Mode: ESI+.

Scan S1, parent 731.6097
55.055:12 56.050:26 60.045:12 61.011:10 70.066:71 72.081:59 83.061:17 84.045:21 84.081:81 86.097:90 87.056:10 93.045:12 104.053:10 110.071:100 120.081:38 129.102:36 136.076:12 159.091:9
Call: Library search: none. No formula scored well. Low-mass fragments fit 120.081 C8H10N+, 110.071 C5H8N3+, 86.097 C5H12N+, 84.081 C5H10N+, 84.045 C4H6NO+, 72.081 C4H10N+, 70.066 C4H8N+, 56.050 C3H6N+. Often a marker: 120.081 (phenylalanine immonium), 110.071 (histidine immonium), 86.097 (leucine or isoleucine immonium); isomers are possible. Retention time: 152 s.

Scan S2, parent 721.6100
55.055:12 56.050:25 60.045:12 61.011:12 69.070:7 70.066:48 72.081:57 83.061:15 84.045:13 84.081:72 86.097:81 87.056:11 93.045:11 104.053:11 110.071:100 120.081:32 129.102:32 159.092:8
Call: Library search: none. No formula scored well. Low-mass fragments fit 120.081 C8H10N+, 110.071 C5H8N3+, 86.097 C5H12N+, 84.081 C5H10N+, 83.061 C4H7N2+, 72.081 C4H10N+, 70.066 C4H8N+, 56.050 C3H6N+. Often a marker: 120.081 (phenylalanine immonium), 110.071 (histidine immonium), 86.097 (leucine or isoleucine immonium); isomers are possible. Retention time: 152 s.

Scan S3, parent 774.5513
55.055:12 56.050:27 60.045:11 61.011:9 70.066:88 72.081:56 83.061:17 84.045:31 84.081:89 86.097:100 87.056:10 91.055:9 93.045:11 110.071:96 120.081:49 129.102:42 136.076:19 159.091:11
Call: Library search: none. No formula scored well. Low-mass fragments fit 120.081 C8H10N+, 110.071 C5H8N3+, 86.097 C5H12N+, 84.081 C5H10N+, 84.045 C4H6NO+, 72.081 C4H10N+, 70.066 C4H8N+, 56.050 C3H6N+. Often a marker: 120.081 (phenylalanine immonium), 110.071 (histidine immonium), 86.097 (leucine or isoleucine immonium); isomers are possible. Retention time: 153 s.

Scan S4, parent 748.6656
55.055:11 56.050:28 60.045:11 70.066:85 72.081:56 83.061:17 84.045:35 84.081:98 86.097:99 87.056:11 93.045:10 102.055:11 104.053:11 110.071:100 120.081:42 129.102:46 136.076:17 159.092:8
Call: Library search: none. No formula scored well. Low-mass fragments fit 120.081 C8H10N+, 110.071 C5H8N3+, 86.097 C5H12N+, 84.081 C5H10N+, 84.045 C4H6NO+, 72.081 C4H10N+, 70.066 C4H8N+, 56.050 C3H6N+. Often a marker: 120.081 (phenylalanine immonium), 110.071 (histidine immonium), 86.097 (leucine or isoleucine immonium); isomers are possible. Retention time: 148 s.

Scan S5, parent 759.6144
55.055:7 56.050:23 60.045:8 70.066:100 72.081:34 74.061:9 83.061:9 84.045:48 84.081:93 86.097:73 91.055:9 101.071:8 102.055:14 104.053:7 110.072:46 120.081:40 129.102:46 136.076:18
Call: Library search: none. No formula scored well. Low-mass fragments fit 120.081 C8H10N+, 110.072 C5H8N3+, 86.097 C5H12N+, 84.081 C5H10N+, 84.045 C4H6NO+, 72.081 C4H10N+, 70.066 C4H8N+, 56.050 C3H6N+. Often a marker: 120.081 (phenylalanine immonium), 110.072 (histidine immonium), 86.097 (leucine or isoleucine immonium); isomers are possible. Retention time: 143 s.

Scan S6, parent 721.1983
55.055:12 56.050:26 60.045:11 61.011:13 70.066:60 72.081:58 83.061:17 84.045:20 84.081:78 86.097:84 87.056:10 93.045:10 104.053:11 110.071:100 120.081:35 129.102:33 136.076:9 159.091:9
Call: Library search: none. No formula scored well. Low-mass fragments fit 120.081 C8H10N+, 110.071 C5H8N3+, 86.097 C5H12N+, 84.081 C5H10N+, 84.045 C4H6NO+, 72.081 C4H10N+, 70.066 C4H8N+, 56.050 C3H6N+. Often a marker: 120.081 (phenylalanine immonium), 110.071 (histidine immonium), 86.097 (leucine or isoleucine immonium); isomers are possible. Retention time: 152 s.

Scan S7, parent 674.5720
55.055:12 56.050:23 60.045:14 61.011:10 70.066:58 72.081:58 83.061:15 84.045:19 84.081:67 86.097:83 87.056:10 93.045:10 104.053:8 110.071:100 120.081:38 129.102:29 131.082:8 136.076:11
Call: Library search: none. No formula scored well. Low-mass fragments fit 120.081 C8H10N+, 110.071 C5H8N3+, 86.097 C5H12N+, 84.081 C5H10N+, 84.045 C4H6NO+, 72.081 C4H10N+, 70.066 C4H8N+, 56.050 C3H6N+. Often a marker: 120.081 (phenylalanine immonium), 110.071 (histidine immonium), 86.097 (leucine or isoleucine immonium); isomers are possible. Retention time: 151 s.

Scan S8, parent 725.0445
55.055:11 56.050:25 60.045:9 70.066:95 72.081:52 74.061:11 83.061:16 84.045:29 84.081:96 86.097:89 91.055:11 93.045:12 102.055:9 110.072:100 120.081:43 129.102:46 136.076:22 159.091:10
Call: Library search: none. No formula scored well. Low-mass fragments fit 120.081 C8H10N+, 110.072 C5H8N3+, 86.097 C5H12N+, 84.081 C5H10N+, 84.045 C4H6NO+, 72.081 C4H10N+, 70.066 C4H8N+, 56.050 C3H6N+. Often a marker: 120.081 (phenylalanine immonium), 110.072 (histidine immonium), 86.097 (leucine or isoleucine immonium); isomers are possible. Retention time: 146 s.

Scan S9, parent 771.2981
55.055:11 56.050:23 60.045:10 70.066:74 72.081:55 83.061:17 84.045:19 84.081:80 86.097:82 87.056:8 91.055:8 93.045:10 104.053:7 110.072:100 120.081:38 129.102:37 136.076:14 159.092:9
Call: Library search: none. No formula scored well. Low-mass fragments fit 120.081 C8H10N+, 110.072 C5H8N3+, 86.097 C5H12N+, 84.081 C5H10N+, 84.045 C4H6NO+, 72.081 C4H10N+, 70.066 C4H8N+, 56.050 C3H6N+. Often a marker: 120.081 (phenylalanine immonium), 110.072 (histidine immonium), 86.097 (leucine or isoleucine immonium); isomers are possible. Retention time: 150 s.

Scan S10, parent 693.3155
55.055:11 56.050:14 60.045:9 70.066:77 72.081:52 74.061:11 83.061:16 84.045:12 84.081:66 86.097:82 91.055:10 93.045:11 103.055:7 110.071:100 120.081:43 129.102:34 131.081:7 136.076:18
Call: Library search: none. No formula scored well. Low-mass fragments fit 120.081 C8H10N+, 110.071 C5H8N3+, 86.097 C5H12N+, 84.081 C5H10N+, 83.061 C4H7N2+, 72.081 C4H10N+, 70.066 C4H8N+, 56.050 C3H6N+. Often a marker: 120.081 (phenylalanine immonium), 110.071 (histidine immonium), 86.097 (leucine or isoleucine immonium); isomers are possible. Retention time: 147 s.

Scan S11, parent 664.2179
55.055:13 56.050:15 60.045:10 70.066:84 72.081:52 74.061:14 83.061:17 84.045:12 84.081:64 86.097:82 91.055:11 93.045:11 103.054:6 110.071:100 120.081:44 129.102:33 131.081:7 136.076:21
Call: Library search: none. Tentative formulas, best first: C26H38N3O17+ 0.15. Low-mass fragments fit 120.081 C8H10N+, 110.071 C5H8N3+, 86.097 C5H12N+, 84.081 C5H10N+, 83.061 C4H7N2+, 72.081 C4H10N+, 70.066 C4H8N+, 56.050 C3H6N+. Often a marker: 120.081 (phenylalanine immonium), 110.071 (histidine immonium), 86.097 (leucine or isoleucine immonium); isomers are possible. Retention time: 147 s.

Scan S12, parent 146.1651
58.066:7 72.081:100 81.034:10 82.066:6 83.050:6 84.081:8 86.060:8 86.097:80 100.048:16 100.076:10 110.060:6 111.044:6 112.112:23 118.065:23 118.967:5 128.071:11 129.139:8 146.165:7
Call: [M+H]+ of C7H19N3, probably spermidine, NCCCCNCCCN. Class: Organonitrogen compounds. Retention time: 89 s.
Structure candidates for C7H19N3 [M+H]+, most likely first: spermidine, NCCCCNCCCN (90%); not listed (10%)

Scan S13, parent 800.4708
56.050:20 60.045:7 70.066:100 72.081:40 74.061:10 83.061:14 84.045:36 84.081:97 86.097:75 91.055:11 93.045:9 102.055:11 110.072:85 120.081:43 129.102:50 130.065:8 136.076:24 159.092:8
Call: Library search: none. No formula scored well. Low-mass fragments fit 120.081 C8H10N+, 110.072 C5H8N3+, 86.097 C5H12N+, 84.081 C5H10N+, 84.045 C4H6NO+, 72.081 C4H10N+, 70.066 C4H8N+, 56.050 C3H6N+. Often a marker: 120.081 (phenylalanine immonium), 110.072 (histidine immonium), 86.097 (leucine or isoleucine immonium); isomers are possible. Retention time: 146 s.

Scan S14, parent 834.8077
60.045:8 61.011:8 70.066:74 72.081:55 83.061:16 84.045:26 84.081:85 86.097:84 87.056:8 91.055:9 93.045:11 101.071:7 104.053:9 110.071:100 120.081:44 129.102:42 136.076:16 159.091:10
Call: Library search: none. No formula scored well. Low-mass fragments fit 120.081 C8H10N+, 110.071 C5H8N3+, 86.097 C5H12N+, 84.081 C5H10N+, 84.045 C4H6NO+, 83.061 C4H7N2+, 72.081 C4H10N+, 70.066 C4H8N+. Often a marker: 120.081 (phenylalanine immonium), 110.071 (histidine immonium), 86.097 (leucine or isoleucine immonium); isomers are possible. Retention time: 152 s.

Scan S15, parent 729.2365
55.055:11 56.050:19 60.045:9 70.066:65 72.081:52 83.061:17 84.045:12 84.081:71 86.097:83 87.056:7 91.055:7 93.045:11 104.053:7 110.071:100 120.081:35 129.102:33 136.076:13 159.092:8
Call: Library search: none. No formula scored well. Low-mass fragments fit 120.081 C8H10N+, 110.071 C5H8N3+, 86.097 C5H12N+, 84.081 C5H10N+, 83.061 C4H7N2+, 72.081 C4H10N+, 70.066 C4H8N+, 56.050 C3H6N+. Often a marker: 120.081 (phenylalanine immonium), 110.071 (histidine immonium), 86.097 (leucine or isoleucine immonium); isomers are possible. Retention time: 147 s.

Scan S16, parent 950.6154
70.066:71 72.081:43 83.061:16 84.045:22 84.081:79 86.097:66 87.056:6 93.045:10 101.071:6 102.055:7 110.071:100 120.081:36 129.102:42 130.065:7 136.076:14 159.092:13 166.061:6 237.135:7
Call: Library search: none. No formula scored well. Low-mass fragments fit 120.081 C8H10N+, 110.071 C5H8N3+, 86.097 C5H12N+, 84.081 C5H10N+, 84.045 C4H6NO+, 83.061 C4H7N2+, 72.081 C4H10N+, 70.066 C4H8N+. Often a marker: 120.081 (phenylalanine immonium), 110.071 (histidine immonium), 86.097 (leucine or isoleucine immonium); isomers are possible. Retention time: 150 s.

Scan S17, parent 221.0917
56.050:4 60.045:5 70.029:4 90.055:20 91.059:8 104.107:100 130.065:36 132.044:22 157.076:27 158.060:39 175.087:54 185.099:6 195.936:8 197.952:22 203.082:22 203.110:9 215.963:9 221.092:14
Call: Best ion formula, uncertain: C11H13N2O3+. Retention time: 30 s.
Structure candidates for C11H12N2O3 [M+H]+, most likely first: Oxindolylalanine, NC(CC1C(=O)Nc2ccccc21)C(=O)O (30%); not listed (70%)

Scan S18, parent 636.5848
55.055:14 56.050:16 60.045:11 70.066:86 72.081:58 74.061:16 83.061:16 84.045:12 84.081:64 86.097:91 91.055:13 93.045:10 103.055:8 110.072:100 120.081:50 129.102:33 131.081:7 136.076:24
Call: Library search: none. No formula scored well. Low-mass fragments fit 120.081 C8H10N+, 110.072 C5H8N3+, 86.097 C5H12N+, 84.081 C5H10N+, 83.061 C4H7N2+, 74.061 C3H8NO+, 72.081 C4H10N+, 70.066 C4H8N+. Often a marker: 120.081 (phenylalanine immonium), 110.072 (histidine immonium), 86.097 (leucine or isoleucine immonium); isomers are possible. Retention time: 146 s.

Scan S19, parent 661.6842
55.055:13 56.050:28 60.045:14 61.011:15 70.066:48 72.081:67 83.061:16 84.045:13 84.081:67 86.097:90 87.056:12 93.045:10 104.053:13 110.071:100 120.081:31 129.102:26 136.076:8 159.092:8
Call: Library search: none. No formula scored well. Low-mass fragments fit 120.081 C8H10N+, 110.071 C5H8N3+, 86.097 C5H12N+, 84.081 C5H10N+, 83.061 C4H7N2+, 72.081 C4H10N+, 70.066 C4H8N+, 56.050 C3H6N+. Often a marker: 120.081 (phenylalanine immonium), 110.071 (histidine immonium), 86.097 (leucine or isoleucine immonium); isomers are possible. Retention time: 151 s.

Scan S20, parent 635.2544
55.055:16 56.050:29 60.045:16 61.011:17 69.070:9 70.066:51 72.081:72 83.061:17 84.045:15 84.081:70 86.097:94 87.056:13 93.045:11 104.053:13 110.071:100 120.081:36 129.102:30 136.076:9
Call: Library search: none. No formula scored well. Low-mass fragments fit 120.081 C8H10N+, 110.071 C5H8N3+, 86.097 C5H12N+, 84.081 C5H10N+, 83.061 C4H7N2+, 72.081 C4H10N+, 70.066 C4H8N+, 56.050 C3H6N+. Often a marker: 120.081 (phenylalanine immonium), 110.071 (histidine immonium), 86.097 (leucine or isoleucine immonium); isomers are possible. Retention time: 152 s.

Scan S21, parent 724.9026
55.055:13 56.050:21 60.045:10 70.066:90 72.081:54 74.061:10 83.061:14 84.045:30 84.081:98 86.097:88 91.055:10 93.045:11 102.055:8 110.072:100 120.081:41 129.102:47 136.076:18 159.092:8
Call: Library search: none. No formula scored well. Low-mass fragments fit 120.081 C8H10N+, 110.072 C5H8N3+, 86.097 C5H12N+, 84.081 C5H10N+, 84.045 C4H6NO+, 72.081 C4H10N+, 70.066 C4H8N+, 56.050 C3H6N+. Often a marker: 120.081 (phenylalanine immonium), 110.072 (histidine immonium), 86.097 (leucine or isoleucine immonium); isomers are possible. Retention time: 147 s.

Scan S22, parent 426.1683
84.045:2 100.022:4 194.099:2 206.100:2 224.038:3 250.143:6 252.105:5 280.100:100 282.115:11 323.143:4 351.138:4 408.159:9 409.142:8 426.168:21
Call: Best ion formula, uncertain: C19H28N3O6S+. Retention time: 153 s.
Structure candidates for C19H27N3O6S [M+H]+, most likely first: NC(CCC(=O)NC(CSCCCc1ccccc1)C(=O)NCC(=O)O)C(=O)O (18%); not listed (82%)

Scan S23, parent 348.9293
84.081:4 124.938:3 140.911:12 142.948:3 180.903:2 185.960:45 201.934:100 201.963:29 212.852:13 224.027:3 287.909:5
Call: Reads as inorganic or metal-containing ion. Retention time: 20 s.

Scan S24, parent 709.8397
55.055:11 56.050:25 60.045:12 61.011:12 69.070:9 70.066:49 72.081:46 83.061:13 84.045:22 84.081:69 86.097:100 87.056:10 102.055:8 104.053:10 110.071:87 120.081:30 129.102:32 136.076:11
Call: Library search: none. No formula scored well. Low-mass fragments fit 120.081 C8H10N+, 110.071 C5H8N3+, 86.097 C5H12N+, 84.081 C5H10N+, 84.045 C4H6NO+, 72.081 C4H10N+, 70.066 C4H8N+, 56.050 C3H6N+. Often a marker: 120.081 (phenylalanine immonium), 110.071 (histidine immonium), 86.097 (leucine or isoleucine immonium); isomers are possible. Retention time: 147 s.

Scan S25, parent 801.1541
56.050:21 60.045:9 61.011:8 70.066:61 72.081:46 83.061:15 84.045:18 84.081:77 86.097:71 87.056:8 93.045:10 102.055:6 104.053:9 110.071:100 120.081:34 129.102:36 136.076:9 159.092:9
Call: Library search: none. No formula scored well. Low-mass fragments fit 120.081 C8H10N+, 110.071 C5H8N3+, 86.097 C5H12N+, 84.081 C5H10N+, 84.045 C4H6NO+, 72.081 C4H10N+, 70.066 C4H8N+, 56.050 C3H6N+. Often a marker: 120.081 (phenylalanine immonium), 110.071 (histidine immonium), 86.097 (leucine or isoleucine immonium); isomers are possible. Retention time: 147 s.

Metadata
Organism: Golden Syrian hamster
MS platform: Q Exactive Plus
Study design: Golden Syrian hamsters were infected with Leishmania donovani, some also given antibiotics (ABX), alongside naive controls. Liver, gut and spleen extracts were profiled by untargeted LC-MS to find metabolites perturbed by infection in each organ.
This injection: method: C8 column, positive mode, Q Exactive Plus; health: infected with Leishmania donovani; material: spleen; treatment: no antibiotics
Study: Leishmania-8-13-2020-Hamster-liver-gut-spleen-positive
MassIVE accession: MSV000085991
